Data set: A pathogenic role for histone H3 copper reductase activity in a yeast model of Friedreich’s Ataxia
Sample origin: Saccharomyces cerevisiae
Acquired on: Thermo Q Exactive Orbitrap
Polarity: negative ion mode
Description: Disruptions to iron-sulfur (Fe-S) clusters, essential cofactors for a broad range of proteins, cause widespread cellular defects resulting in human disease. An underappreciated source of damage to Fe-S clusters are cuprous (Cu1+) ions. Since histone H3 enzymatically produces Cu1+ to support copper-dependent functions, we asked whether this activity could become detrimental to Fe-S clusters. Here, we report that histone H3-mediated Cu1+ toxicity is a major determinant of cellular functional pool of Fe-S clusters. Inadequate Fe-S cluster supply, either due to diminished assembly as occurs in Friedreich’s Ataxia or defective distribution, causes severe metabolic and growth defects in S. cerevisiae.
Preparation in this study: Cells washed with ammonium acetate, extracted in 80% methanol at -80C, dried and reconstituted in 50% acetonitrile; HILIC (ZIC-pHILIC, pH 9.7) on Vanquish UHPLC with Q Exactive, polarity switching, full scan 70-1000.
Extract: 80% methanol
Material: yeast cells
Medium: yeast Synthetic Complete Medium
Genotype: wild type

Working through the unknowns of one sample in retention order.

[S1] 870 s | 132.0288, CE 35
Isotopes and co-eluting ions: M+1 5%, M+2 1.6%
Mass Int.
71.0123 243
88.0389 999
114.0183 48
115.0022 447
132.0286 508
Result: Mass differences fit NH3 to 115.0022, CO2 to 88.0389. No confident formula. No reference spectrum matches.

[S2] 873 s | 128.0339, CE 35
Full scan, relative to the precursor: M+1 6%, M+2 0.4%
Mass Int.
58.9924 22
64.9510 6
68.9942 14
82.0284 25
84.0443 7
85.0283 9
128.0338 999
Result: Mass differences fit HNCO to 85.0283, CO2 to 84.0443, CH2O2 to 82.0284. No confident formula. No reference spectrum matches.

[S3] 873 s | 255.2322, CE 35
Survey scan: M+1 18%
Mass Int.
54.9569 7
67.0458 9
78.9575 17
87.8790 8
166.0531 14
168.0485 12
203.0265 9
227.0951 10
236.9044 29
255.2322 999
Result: Tentative composition C16H31O2-.

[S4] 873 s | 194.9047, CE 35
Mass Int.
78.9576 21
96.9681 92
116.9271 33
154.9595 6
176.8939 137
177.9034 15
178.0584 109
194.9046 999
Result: Likely inorganic or metal-containing ion.

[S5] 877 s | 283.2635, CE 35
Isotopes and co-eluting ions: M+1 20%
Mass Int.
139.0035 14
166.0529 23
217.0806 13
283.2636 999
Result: The ion is C18H35O2-.

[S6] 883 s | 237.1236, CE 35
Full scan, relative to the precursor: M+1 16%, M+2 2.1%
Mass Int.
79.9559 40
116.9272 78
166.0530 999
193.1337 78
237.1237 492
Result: Tentative formulas, best first: C12H17N2O3- 0.85. Top candidate: [M-H]- of C12H18N2O3. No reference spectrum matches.

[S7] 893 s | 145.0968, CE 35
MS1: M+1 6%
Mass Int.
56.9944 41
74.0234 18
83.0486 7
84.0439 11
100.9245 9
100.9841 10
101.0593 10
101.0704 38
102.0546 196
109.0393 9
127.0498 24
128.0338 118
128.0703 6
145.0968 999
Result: Tentative composition C6H13N2O2-. The call may need more than this one scan.

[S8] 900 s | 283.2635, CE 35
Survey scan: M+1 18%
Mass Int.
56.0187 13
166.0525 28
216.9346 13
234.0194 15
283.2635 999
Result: Tentative composition C18H35O2-.

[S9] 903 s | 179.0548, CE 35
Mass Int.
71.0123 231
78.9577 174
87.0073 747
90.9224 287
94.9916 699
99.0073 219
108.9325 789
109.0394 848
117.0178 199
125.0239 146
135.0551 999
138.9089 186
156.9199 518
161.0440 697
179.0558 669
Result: The ion is C6H11O6-. Much of the strong signal is not assigned to this ion. The spectrum may be mixed.

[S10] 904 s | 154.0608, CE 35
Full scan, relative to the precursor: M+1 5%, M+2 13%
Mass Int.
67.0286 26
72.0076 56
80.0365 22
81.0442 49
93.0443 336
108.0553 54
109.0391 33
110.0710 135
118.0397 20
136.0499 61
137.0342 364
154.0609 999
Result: Tentative composition C6H8N3O2-. The call may need more than this one scan.

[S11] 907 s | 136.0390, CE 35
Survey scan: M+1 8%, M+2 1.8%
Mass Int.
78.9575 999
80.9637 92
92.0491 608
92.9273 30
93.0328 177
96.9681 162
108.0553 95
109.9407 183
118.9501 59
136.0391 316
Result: Mass differences fit HNCO to 93.0328, CO2 to 92.0491. No confident formula. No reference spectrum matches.

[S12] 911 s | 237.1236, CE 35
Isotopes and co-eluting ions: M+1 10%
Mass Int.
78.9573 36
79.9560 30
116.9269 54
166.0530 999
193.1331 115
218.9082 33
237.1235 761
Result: Mass differences fit CO2 to 193.1331. Tentative formulas, best first: C12H17N2O3- 0.85. Top candidate: [M-H]- of C12H18N2O3. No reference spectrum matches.

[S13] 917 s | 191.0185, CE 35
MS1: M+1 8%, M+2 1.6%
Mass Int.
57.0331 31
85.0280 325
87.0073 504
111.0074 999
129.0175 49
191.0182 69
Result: Tentative composition C6H7O7-. The call may need more than this one scan.

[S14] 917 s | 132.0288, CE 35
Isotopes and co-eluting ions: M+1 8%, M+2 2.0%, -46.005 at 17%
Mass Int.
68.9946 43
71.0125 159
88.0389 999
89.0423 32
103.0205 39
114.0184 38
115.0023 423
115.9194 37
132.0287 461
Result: Mass differences fit NH3 to 115.0023, CO2 to 88.0389. By mass alone: 115.0023 C4H3O4-. No confident formula. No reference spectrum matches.

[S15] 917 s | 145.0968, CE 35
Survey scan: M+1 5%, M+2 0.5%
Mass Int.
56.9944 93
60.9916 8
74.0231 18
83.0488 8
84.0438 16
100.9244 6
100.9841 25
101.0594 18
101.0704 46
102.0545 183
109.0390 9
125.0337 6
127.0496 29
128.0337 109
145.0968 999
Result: Tentative composition C6H13N2O2-. The call may need more than this one scan.

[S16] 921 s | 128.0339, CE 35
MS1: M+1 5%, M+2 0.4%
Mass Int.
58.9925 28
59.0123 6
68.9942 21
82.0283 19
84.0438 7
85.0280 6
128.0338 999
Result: Mass differences fit HNCO to 85.0280, CO2 to 84.0438, CH2O2 to 82.0283. No confident formula. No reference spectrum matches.

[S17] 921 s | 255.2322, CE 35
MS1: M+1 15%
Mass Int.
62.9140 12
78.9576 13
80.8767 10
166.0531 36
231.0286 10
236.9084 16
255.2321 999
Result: C16H31O2-; most likely C16H32O2 as [M-H]-. No structure assigned.

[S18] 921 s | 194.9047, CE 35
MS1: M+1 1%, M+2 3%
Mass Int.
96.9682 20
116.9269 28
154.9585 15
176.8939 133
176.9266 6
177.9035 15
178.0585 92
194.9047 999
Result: Likely inorganic or metal-containing ion.

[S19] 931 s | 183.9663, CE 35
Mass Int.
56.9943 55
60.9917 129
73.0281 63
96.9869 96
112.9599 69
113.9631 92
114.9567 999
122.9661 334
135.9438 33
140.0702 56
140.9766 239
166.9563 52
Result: Likely inorganic or metal-containing ion.

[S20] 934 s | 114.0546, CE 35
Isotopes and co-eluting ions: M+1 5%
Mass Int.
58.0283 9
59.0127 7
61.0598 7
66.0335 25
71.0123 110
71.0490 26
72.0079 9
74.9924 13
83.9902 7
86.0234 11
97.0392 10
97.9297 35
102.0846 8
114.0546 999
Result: Mass differences fit HNCO to 71.0490. By mass alone: 86.0234 C3H4NO2-, 72.0079 C2H2NO2-, 59.0127 C2H3O2-. No confident formula. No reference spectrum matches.

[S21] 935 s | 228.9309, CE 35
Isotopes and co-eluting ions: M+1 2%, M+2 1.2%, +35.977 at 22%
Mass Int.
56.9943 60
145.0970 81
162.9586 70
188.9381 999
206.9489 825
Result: Likely inorganic or metal-containing ion.

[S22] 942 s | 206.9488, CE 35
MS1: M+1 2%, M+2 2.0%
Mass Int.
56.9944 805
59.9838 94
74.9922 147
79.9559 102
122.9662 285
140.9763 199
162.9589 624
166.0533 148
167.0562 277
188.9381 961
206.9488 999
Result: Likely inorganic or metal-containing ion.

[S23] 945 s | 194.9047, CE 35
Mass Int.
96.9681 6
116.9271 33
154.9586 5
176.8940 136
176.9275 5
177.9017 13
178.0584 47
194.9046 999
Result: Likely inorganic or metal-containing ion.

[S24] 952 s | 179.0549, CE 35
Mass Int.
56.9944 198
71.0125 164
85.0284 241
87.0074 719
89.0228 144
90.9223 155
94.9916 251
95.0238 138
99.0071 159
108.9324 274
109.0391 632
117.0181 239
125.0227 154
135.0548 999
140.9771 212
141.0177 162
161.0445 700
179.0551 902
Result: The ion is C6H11O6-. Much of the strong signal is not assigned to this ion. The spectrum may be mixed.

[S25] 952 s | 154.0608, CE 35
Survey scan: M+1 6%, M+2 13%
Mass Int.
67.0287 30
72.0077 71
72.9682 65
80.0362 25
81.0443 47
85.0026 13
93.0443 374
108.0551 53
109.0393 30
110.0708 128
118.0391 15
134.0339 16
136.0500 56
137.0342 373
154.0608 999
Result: Tentative composition C6H8N3O2-. The call may need more than this one scan.
